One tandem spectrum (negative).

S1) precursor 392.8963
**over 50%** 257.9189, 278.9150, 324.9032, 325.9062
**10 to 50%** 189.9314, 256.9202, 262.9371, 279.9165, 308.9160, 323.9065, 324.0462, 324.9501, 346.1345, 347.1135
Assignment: Reads as inorganic or metal-containing ion. Collision energy 35.
